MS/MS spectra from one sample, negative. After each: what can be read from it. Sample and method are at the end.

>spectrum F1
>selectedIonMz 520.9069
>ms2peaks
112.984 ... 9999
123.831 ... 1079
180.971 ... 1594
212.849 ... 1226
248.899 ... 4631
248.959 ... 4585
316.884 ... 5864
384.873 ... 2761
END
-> Likely inorganic or metal-containing ion. Eluted at 405 s. Collision energy 25.

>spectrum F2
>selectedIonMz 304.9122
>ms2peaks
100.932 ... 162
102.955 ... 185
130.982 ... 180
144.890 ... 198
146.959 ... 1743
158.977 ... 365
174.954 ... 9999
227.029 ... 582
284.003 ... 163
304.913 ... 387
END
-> Likely inorganic or metal-containing ion. Eluted at 408 s. Collision energy 25.

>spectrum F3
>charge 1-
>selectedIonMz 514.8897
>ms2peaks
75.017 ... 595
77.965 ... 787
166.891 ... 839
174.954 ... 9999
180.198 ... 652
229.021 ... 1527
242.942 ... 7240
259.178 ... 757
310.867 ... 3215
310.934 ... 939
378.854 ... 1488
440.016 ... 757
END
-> Likely inorganic or metal-containing ion. Eluted at 409 s. Collision energy 25.

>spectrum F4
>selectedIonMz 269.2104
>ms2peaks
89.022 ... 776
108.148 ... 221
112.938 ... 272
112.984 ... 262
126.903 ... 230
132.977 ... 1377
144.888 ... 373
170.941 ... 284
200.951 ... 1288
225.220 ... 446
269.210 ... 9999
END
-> Best ion formula, uncertain: C16H29O3-. This scan alone may not settle the call. Eluted at 409 s. Collision energy 25.

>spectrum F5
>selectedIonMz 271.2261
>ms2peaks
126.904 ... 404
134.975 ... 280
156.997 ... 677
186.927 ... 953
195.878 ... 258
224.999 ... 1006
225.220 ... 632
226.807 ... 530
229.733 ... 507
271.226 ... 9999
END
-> Best ion formula, uncertain: C16H31O3-. Eluted at 408 s. Collision energy 25.

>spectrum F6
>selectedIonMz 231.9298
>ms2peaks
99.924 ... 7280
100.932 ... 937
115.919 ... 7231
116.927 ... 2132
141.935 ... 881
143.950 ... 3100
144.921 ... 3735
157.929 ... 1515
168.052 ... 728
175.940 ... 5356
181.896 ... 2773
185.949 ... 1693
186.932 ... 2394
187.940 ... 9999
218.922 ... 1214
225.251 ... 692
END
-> Likely inorganic or metal-containing ion. Eluted at 408 s. Collision energy 25.

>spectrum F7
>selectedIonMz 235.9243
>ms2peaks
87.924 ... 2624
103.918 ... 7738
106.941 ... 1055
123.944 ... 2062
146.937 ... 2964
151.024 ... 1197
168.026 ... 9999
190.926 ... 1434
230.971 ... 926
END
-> Likely inorganic or metal-containing ion. Eluted at 407 s. Collision energy 25.

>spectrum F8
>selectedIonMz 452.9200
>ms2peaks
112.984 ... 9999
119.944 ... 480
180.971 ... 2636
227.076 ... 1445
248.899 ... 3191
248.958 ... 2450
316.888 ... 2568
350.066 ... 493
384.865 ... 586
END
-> Likely inorganic or metal-containing ion. Eluted at 407 s. Collision energy 25.

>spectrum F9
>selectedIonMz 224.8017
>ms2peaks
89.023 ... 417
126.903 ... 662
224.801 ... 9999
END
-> Likely inorganic or metal-containing ion. This scan alone may not settle the call. Eluted at 406 s. Collision energy 25.

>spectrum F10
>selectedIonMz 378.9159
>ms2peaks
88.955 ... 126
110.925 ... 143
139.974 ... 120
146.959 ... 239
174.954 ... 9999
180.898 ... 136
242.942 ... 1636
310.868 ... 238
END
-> Likely inorganic or metal-containing ion. Eluted at 409 s. Collision energy 25.

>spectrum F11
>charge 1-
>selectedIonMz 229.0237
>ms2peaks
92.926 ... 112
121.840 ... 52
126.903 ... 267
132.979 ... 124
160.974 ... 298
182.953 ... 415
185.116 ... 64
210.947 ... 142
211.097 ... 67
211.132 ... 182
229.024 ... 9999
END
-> Likely inorganic or metal-containing ion. Eluted at 408 s. Collision energy 25.

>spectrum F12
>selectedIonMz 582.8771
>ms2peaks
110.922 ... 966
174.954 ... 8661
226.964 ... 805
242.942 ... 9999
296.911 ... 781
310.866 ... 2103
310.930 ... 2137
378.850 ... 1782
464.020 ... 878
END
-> Likely inorganic or metal-containing ion. Eluted at 409 s. Collision energy 25.

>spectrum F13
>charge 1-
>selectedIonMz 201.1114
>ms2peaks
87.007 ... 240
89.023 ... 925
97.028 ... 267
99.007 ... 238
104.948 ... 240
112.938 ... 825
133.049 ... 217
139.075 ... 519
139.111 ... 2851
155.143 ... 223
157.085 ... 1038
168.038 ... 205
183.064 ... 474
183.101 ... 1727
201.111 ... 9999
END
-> Best ion formula, uncertain: C10H17O4-. Eluted at 407 s. Collision energy 25.
Peaks: 201.111: precursor | 183.101: C10H15O3- loss of H2O | 157.085: C8H13O3- loss of C2H4O | 139.111: C9H15O- loss of CH2O3 | 139.075: C8H11O2- loss of C2H6O2 | 133.049: C5H9O4- loss of C5H8 | 99.007: C4H3O3- | 97.028: C5H5O2- | 89.023: C3H5O3-

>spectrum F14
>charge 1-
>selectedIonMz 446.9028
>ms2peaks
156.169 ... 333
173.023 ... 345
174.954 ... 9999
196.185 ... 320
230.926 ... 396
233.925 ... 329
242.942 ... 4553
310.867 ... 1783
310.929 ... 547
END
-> Likely inorganic or metal-containing ion. Eluted at 405 s. Collision energy 25.

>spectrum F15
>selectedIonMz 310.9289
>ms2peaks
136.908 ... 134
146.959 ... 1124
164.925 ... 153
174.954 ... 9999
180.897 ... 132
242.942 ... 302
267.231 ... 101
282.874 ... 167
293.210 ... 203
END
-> Likely inorganic or metal-containing ion. Eluted at 406 s. Collision energy 25.

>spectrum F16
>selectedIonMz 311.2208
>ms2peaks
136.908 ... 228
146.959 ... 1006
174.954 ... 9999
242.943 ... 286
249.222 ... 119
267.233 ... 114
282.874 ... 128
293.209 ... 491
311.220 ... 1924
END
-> Best ion formula, uncertain: C18H31O4-. Much of the strong signal is not assigned to this ion. The spectrum may be mixed. Eluted at 406 s. Collision energy 25.

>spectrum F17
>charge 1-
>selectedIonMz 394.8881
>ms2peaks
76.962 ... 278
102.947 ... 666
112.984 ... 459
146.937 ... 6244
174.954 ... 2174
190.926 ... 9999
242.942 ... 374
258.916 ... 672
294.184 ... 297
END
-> Likely inorganic or metal-containing ion. Eluted at 408 s. Collision energy 25.

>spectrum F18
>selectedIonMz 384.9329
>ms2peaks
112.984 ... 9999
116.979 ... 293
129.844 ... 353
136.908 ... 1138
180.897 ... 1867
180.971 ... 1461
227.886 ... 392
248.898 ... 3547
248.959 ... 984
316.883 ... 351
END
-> Likely inorganic or metal-containing ion. Eluted at 407 s. Collision energy 25.

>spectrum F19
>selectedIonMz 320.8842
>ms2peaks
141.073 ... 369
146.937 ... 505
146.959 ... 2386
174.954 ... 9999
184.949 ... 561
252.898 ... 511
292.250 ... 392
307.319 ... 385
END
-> Likely inorganic or metal-containing ion. Eluted at 406 s. Collision energy 25.

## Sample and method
Source: Mus musculus
MS platform: Thermo Q Exactive Plus Orbitrap
Preparation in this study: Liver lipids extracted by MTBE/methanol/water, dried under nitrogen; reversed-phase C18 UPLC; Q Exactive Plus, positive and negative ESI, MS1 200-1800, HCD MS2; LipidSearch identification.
Material: liver
Time: 16 weeks
Method: negative mode, reversed phase C18
Genotype: wild type
Treatment: normal diet
Data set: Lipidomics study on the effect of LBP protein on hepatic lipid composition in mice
